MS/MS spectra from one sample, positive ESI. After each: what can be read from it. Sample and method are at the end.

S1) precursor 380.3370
89.060  100.0 / 133.086  42.1 / 363.311  34.1 C20H43O5+ loss of NH3 / 195.123  33.2 C8H19O5+ loss of C12H27N / 85.101  17.8 C6H13+ / 177.112  10.2 / 107.070  7.3 C4H11O3+ / 151.097  6.4 C6H15O4+ / 257.248  3.4 / 97.101  2.9 / 111.117  2.1 / 99.117  2.0 / 83.086  1.6 / 87.044  1.4 / 117.091  1.2 / 169.195  1.2 / 113.132  1.1 / 319.285  1.0
Likely 3,6,9,12-Tetraoxatetracosan-1-ol, CCCCCCCCCCCCOCCOCCOCCOCCO or a close isomer (C20H42O5, [M+NH4]+). Likely class: Organooxygen compounds. Confidence 0.83. RT = 11.2 min.
Possible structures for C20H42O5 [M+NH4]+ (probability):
3,6,9,12-Tetraoxatetracosan-1-ol, CCCCCCCCCCCCOCCOCCOCCOCCO 0.83
2-[2-[2-[2-(3-methylundecoxy)ethoxy]ethoxy]ethoxy]ethanol, CCCCCCCCC(C)CCOCCOCCOCCOCCO 0.06
none of these 0.11

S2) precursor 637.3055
581.244  100.0 C29H43O8P2+ loss of C4H8 / 337.024  40.3 C11H15O8P2+ / 525.180  40.2 C25H35O8P2+ loss of C8H16 / 637.300  19.3 C33H51O8P2+ (precursor) / 393.087  16.5 C15H23O8P2+ / 469.118  15.4 C21H27O8P2+ loss of C12H24 / 147.117  13.0 C11H15+ / 83.049  10.5 C5H7O+ / 239.047  8.2 C11H12O4P+ / 133.086  7.0 / 91.055  5.5 C7H7+ / 89.060  4.9 / 449.285  4.1 / 185.919  3.8 / 598.581  3.8 / 479.778  3.7 / 102.015  3.3
Tentatively CC(C)(C)c1ccc(OP2(=O)OCC3(CO2)COP(=O)(Oc2ccc(C(C)(C)C)cc2C(C)(C)C)OC3)c(C(C)(C)C)c1 (C33H50O8P2, [M+H]+). Confidence 0.64. RT = 11.2 min.
Possible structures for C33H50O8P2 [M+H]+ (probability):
CC(C)(C)c1ccc(OP2(=O)OCC3(CO2)COP(=O)(Oc2ccc(C(C)(C)C)cc2C(C)(C)C)OC3)c(C(C)(C)C)c1 0.64
none of these 0.36

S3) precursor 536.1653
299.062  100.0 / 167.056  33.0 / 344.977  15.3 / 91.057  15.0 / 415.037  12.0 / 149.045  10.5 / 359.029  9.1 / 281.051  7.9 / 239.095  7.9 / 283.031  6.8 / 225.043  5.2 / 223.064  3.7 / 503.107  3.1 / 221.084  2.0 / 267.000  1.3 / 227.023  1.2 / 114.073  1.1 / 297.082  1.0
Likely siloxane background ion. Confidence 0.95. RT = 11.4 min

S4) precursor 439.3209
353.248  100.0 C24H33O2+ loss of C5H10O / 89.060  56.8 / 439.321  45.4 C29H43O3+ (precursor) / 133.086  23.5 / 297.185  22.9 C20H25O2+ loss of C9H18O / 422.356  14.2 / 90.063  12.3 / 109.101  9.5 C8H13+ / 134.089  9.4 / 85.101  7.8 C6H13+ / 239.149  7.1 / 195.138  6.9 C12H19O2+ / 327.196  6.0 C21H27O3+ loss of C8H16 / 240.154  5.6 / 149.133  4.8 C11H17+ / 167.144  4.3 C11H19O+ / 326.189  4.2 / 177.112  4.1 / 95.085  3.9 / 139.075  3.8 / 151.148  3.6 / 383.260  3.5 / 213.127  3.4 / 97.101  3.2 / 125.096  2.9 / 325.255  2.7 / 178.116  2.6 / 111.080  2.5 / 83.086  2.4 / 86.105  2.3 / 243.138  2.3 / 107.070  2.2 / 187.075  2.2 / 272.267  2.0 / 151.097  1.9 / 269.190  1.9
Best ion formula, uncertain: C29H43O3+. Confidence 0.65. RT = 11.4 min

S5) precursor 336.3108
89.060  100.0 / 151.097  59.2 C6H15O4+ loss of C12H27N / 133.086  26.7 / 85.101  20.3 C6H13+ / 319.284  16.4 C18H39O4+ loss of NH3 / 107.070  6.8 C4H11O3+ / 97.101  3.7 / 83.086  2.8 / 95.086  2.8 / 99.117  2.4 / 81.070  2.3 / 111.117  1.8 / 109.101  1.7 / 257.248  1.7 / 117.091  1.3 / 130.086  1.1
Likely Triethylene Glycol Monododecyl Ether, CCCCCCCCCCCCOCCOCCOCCO or a close isomer (C18H38O4, [M+NH4]+). Likely class: Organooxygen compounds. Confidence 0.72. RT = 11.2 min.
Possible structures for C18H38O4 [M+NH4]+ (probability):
Triethylene Glycol Monododecyl Ether, CCCCCCCCCCCCOCCOCCOCCO 0.72
2-[2-[2-(10-methylundecoxy)ethoxy]ethoxy]ethanol, CC(C)CCCCCCCCCOCCOCCOCCO 0.06
2-[2-[2-(3-methylundecoxy)ethoxy]ethoxy]ethanol, CCCCCCCCC(C)CCOCCOCCOCCO 0.05
2-[2-[2-(9-methylundecoxy)ethoxy]ethoxy]ethanol, CCC(C)CCCCCCCCOCCOCCOCCO 0.04
2-[2-[2-(5-methylundecoxy)ethoxy]ethoxy]ethanol, CCCCCCC(C)CCCCOCCOCCOCCO 0.03
none of these 0.10

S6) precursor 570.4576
89.060  100.0 C4H9O2+ / 133.086  54.4 C6H13O3+ / 177.112  18.6 C8H17O4+ / 85.101  16.1 C6H13+ / 553.432  7.9 C29H61O9+ loss of NH3 / 271.263  5.4 C17H35O2+ / 87.044  4.7 C4H7O2+ / 117.091  4.5 C6H13O2+ / 371.229  4.4 C16H35O9+ loss of C13H29N / 97.101  3.5 / 107.071  2.9 / 315.291  2.6 / 83.086  2.6 / 111.117  2.6 / 327.203  2.4 / 221.139  2.4 / 227.237  2.0 / 183.212  1.9 / 125.133  1.8 / 131.071  1.6 / 135.101  1.4 / 99.117  1.4 / 283.176  1.3 / 91.076  1.3 / 127.148  1.2 / 113.132  1.2 / 130.086  1.1 / 112.087  1.1 / 151.097  1.1
C29H64NO9+; most likely C29H60O9 as [M+NH4]+. No structure assigned. Likely class: Organooxygen compounds. Confidence 0.97. RT = 11.4 min.
Possible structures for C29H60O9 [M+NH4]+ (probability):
CCCCCCCCCCCCCOCCOCCOCCOCCOCCOCCOCCOCCO 0.24
CCCCCCCCCCCCOCCOCCOCCOCCOCCOCCOCCOCCOC 0.04
CC(C)CCCCCCCCCCOCCOCCOCCOCCOCCOCCOCCOCCO 0.03
none of these 0.69

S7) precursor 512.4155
89.060  100.0 C4H9O2+ / 133.086  64.5 C6H13O3+ / 327.201  25.7 C14H31O8+ loss of C12H27N / 85.101  19.1 C6H13+ / 177.112  17.4 C8H17O4+ / 239.149  5.0 C10H23O6+ / 117.091  4.3 C6H13O2+ / 283.176  3.3 / 495.390  3.1 / 85.076  2.9 / 257.248  2.3 / 221.139  2.3 / 87.044  2.2 / 97.101  2.0 / 301.274  2.0 / 83.086  1.9 / 99.117  1.8 / 107.070  1.7 / 111.117  1.6 / 283.263  1.6 / 131.070  1.5 / 199.205  1.4 / 327.162  1.3 / 141.164  1.2 / 95.086  1.1 / 169.195  1.1 / 151.096  1.0
Likely Dodecylheptaglycol, CCCCCCCCCCCCOCCOCCOCCOCCOCCOCCOCCO or a close isomer (C26H54O8, [M+NH4]+). Likely class: Organooxygen compounds. Confidence 0.70. RT = 11.1 min.
Possible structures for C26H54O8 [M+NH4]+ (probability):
Dodecylheptaglycol, CCCCCCCCCCCCOCCOCCOCCOCCOCCOCCOCCO 0.70
none of these 0.30

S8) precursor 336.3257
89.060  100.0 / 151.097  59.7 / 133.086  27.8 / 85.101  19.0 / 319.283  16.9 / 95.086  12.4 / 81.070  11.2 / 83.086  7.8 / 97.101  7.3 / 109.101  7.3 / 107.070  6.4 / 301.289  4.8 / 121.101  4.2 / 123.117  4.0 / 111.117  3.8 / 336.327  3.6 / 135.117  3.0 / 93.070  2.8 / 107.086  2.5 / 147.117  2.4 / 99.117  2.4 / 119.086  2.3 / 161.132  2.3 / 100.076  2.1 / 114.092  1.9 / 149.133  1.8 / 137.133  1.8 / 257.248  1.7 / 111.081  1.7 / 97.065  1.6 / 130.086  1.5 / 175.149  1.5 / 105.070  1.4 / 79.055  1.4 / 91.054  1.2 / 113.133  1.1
Best ion formula, uncertain: C22H42NO+. Another ion of the same compound would help confirm this. Some main peaks are unassigned, so the spectrum may be mixed. RT = 11.2 min

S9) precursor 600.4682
89.060  100.0 C4H9O2+ / 133.086  49.6 C6H13O3+ / 85.101  18.4 C6H13+ / 177.112  14.3 C8H17O4+ / 87.044  7.2 C4H7O2+ / 117.091  6.4 C6H13O2+ / 257.247  5.6 C16H33O2+ / 583.442  4.4 C30H63O10+ loss of NH3 / 97.101  3.4 / 301.274  3.0 / 111.117  2.9 / 99.117  2.7 / 107.070  2.6 / 221.139  2.6 / 600.469  2.1 C30H66NO10+ (precursor) / 131.070  2.0 / 415.256  2.0 / 213.222  1.9 / 169.195  1.8 / 113.132  1.7 / 83.086  1.4 / 283.176  1.4
[M+NH4]+ of C30H62O10; a weak lead is CCCCCCCCCCOCC(C)OCC(C)OCCOCCOCCOCCOCCOCCOCCO or something close to it. Likely class: Organooxygen compounds. Confidence 0.50. RT = 11.1 min.
Possible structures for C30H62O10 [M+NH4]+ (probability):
CCCCCCCCCCOCC(C)OCC(C)OCCOCCOCCOCCOCCOCCOCCO 0.50
Polidocanol, CCCCCCCCCCCCOCCOCCOCCOCCOCCOCCOCCOCCOCCO 0.03
none of these 0.47

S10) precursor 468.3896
89.060  100.0 / 133.086  56.0 / 283.176  34.8 C12H27O7+ loss of C12H27N / 85.101  33.0 C6H13+ / 177.112  20.4 / 195.123  10.3 C8H19O5+ / 451.363  8.0 C24H51O7+ loss of NH3 / 117.091  5.1 C6H13O2+ / 302.060  5.1 / 99.117  4.0 / 239.150  3.9 / 141.164  3.5 / 304.058  3.0 / 151.096  2.9 / 83.086  2.9 / 107.070  2.7 / 303.059  2.6 / 87.044  2.5 / 225.061  2.4 / 257.247  2.4 / 253.165  2.3 / 97.101  2.3 / 226.062  2.0 / 228.043  2.0 / 301.061  1.9 / 227.040  1.7 / 111.117  1.7 / 91.057  1.5 / 221.139  1.3 / 139.148  1.3 / 223.064  1.2 / 169.196  1.2 / 226.042  1.2 / 147.101  1.1 / 199.206  1.1 / 311.207  1.1
C24H54NO7+; most likely C24H50O7 as [M+NH4]+. No structure assigned. Likely class: Organooxygen compounds. Confidence 0.82. RT = 11.1 min.
Possible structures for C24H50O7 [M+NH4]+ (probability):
Hexaethylene glycol monododecyl ether, CCCCCCCCCCCCOCCOCCOCCOCCOCCOCCO 0.38
CCCCCCCCCCC(C)OCCOCCOCCOCCOCCOCCO (in silico) 0.05
none of these 0.57

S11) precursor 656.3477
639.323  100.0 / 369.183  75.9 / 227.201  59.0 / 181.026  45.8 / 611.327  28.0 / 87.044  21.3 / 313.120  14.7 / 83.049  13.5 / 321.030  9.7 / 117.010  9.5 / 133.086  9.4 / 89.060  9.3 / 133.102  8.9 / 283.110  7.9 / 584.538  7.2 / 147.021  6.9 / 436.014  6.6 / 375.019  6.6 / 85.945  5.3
Mass differences fit CH3NO to 611.327. Fragments with one fitting formula: 133.102 C10H13+, 133.086 C6H13O3+, 89.060 C4H9O2+, 87.044 C4H7O2+, 83.049 C5H7O+. Tentative formulas, best first: C33H56NO8P2+, score 0.39. RT = 11.1 min

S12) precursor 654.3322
581.243  100.0 C29H43O8P2+ loss of C4H11N / 637.306  75.3 C33H51O8P2+ loss of NH3 / 525.180  40.9 C25H35O8P2+ loss of C8H19N / 337.024  37.1 C11H15O8P2+ / 393.087  19.0 C15H23O8P2+ / 469.118  12.9 C21H27O8P2+ loss of C12H27N / 147.117  11.6 C11H15+ / 83.049  7.1 C5H7O+ / 239.047  5.9 C11H12O4P+ / 413.055  2.7 / 159.081  2.1 / 141.070  2.0 / 295.110  1.6 / 175.016  1.5 / 91.054  1.3 / 227.047  1.2 / 161.132  1.1 / 163.015  1.0
Tentatively CC(C)(C)c1ccc(OP2(=O)OCC3(CO2)COP(=O)(Oc2ccc(C(C)(C)C)cc2C(C)(C)C)OC3)c(C(C)(C)C)c1 (C33H50O8P2, [M+NH4]+). Likely class: Organic phosphoric acids and derivatives. Confidence 0.66. RT = 11.2 min.
Possible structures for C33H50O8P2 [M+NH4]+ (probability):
CC(C)(C)c1ccc(OP2(=O)OCC3(CO2)COP(=O)(Oc2ccc(C(C)(C)C)cc2C(C)(C)C)OC3)c(C(C)(C)C)c1 0.66
none of these 0.34

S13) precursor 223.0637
223.064  100.0 C8H15O5S+ (precursor) / 207.032  11.1 C7H11O5S+ loss of CH4 / 91.057  7.9 C4H11S+ loss of C4H4O5 / 125.096  7.7 C8H13O+ loss of H2O4S / 209.011  7.3 / 149.023  5.4 / 95.086  5.1 C7H11+ loss of CH4O5S / 109.101  4.7 C8H13+ loss of H2O5S / 121.101  3.7 / 167.143  3.7 / 107.086  3.4 C8H11+ loss of H4O5S / 153.127  3.3 / 97.065  3.0 C6H9O+ loss of C2H6O4S / 111.081  2.4 C7H11O+ loss of CH4O4S / 83.086  2.2 C6H11+ loss of C2H4O5S / 205.195  1.9 / 85.101  1.9 C6H13+ loss of C2H2O5S / 135.117  1.8 / 192.980  1.8 / 81.070  1.7 C6H9+ loss of C2H6O5S / 113.096  1.5 C7H13O+ loss of CH2O4S / 169.035  1.3 / 210.992  1.2 / 165.164  1.2 / 83.049  1.1 C5H7O+ loss of C3H8O4S / 139.111  1.1 / 177.055  1.1 / 75.027  1.0 C3H7S+ loss of C5H8O5 / 93.070  1.0 C7H9+ loss of CH6O5S / 179.180  0.9 / 97.101  0.9 C7H13+ loss of CH2O5S / 177.114  0.9 / 171.014  0.8 / 123.117  0.8 / 93.037  0.8 C3H9OS+ loss of C5H6O4 / 129.127  0.7
Best ion formula, uncertain: C8H15O5S+. Confidence 0.58. RT = 11.1 min

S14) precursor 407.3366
89.060  100.0 / 149.023  67.9 / 133.086  42.8 / 85.101  23.3 C6H13+ / 167.034  11.4 / 167.086  10.9 / 239.148  9.1 / 109.101  6.9 C8H13+ / 97.101  6.0 C7H13+ / 195.123  5.8 C8H19O5+ / 91.054  5.7 C7H7+ / 111.117  5.1 C8H15+ / 95.086  5.0 C7H11+ / 81.070  4.6 C6H9+ / 83.086  4.3 C6H11+ / 115.041  3.7 / 94.865  3.4
[M+H]+ of C22H46O6; a weak lead is Laureth-5, CCCCCCCCCCCCOCCOCCOCCOCCOCCO or something close to it. Likely class: Organooxygen compounds. Confidence 0.60. RT = 11.2 min.
Possible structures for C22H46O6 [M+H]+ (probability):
Laureth-5, CCCCCCCCCCCCOCCOCCOCCOCCOCCO 0.28
CCCCCCCCC(C)CCOCCOCCOCCOCCOCCO 0.04
none of these 0.68

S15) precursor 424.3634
89.060  100.0 / 133.086  53.2 / 407.337  20.8 C22H47O6+ loss of NH3 / 85.101  19.3 C6H13+ / 239.149  17.0 C10H23O6+ loss of C12H27N / 177.112  10.0 / 257.248  4.7 / 151.097  4.3 C6H15O4+ / 107.070  3.9 / 97.101  3.5 / 195.123  3.0 / 99.117  2.7 / 111.117  2.6 / 117.091  2.4 / 301.273  1.9 / 87.044  1.8 / 83.086  1.7 / 113.132  1.7 / 169.195  1.6 / 213.221  1.5 / 363.311  1.3 / 130.086  1.2 / 149.023  1.1
Likely Laureth-5, CCCCCCCCCCCCOCCOCCOCCOCCOCCO or a close isomer (C22H46O6, [M+NH4]+). Likely class: Organooxygen compounds. Confidence 0.82. RT = 11.2 min.
Possible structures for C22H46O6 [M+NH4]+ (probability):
Laureth-5, CCCCCCCCCCCCOCCOCCOCCOCCOCCO 0.82
none of these 0.18

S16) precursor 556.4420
89.060  100.0 C4H9O2+ / 133.086  61.1 C6H13O3+ / 177.112  20.8 C8H17O4+ / 371.228  17.9 C16H35O9+ loss of C12H27N / 85.101  9.4 C6H13+ / 283.174  4.8 C12H27O7+ / 87.044  4.1 C4H7O2+ / 327.202  3.4 / 117.091  3.0 / 97.102  2.8 / 221.139  2.8 / 99.117  2.4 / 105.070  2.3 / 257.248  2.2 / 301.274  2.0 / 107.070  1.9 / 195.124  1.7 / 539.413  1.6 / 131.070  1.5 / 130.087  1.5 / 239.151  1.4 / 196.918  1.3 / 266.927  1.2 / 474.792  1.2 / 266.958  1.2 / 92.113  1.1 / 79.928  1.1
Likely Octaethylene glycol monododecyl ether, CCCCCCCCCCCCOCCOCCOCCOCCOCCOCCOCCOCCO or a close isomer (C28H58O9, [M+NH4]+). Likely class: Organooxygen compounds. Confidence 0.73. RT = 11.1 min.
Possible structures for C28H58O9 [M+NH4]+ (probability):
Octaethylene glycol monododecyl ether, CCCCCCCCCCCCOCCOCCOCCOCCOCCOCCOCCOCCO 0.73
none of these 0.27

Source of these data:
Source given for the study: environmental samples
Instrument: Q Exactive
Preparation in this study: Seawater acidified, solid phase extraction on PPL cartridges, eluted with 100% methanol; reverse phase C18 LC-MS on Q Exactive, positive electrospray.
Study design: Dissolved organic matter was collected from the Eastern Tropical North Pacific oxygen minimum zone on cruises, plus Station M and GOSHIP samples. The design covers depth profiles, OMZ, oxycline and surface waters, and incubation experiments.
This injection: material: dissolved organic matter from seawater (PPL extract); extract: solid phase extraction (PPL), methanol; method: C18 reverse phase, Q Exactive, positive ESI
Dataset: Lab ETNP 2017 and 2018
Repository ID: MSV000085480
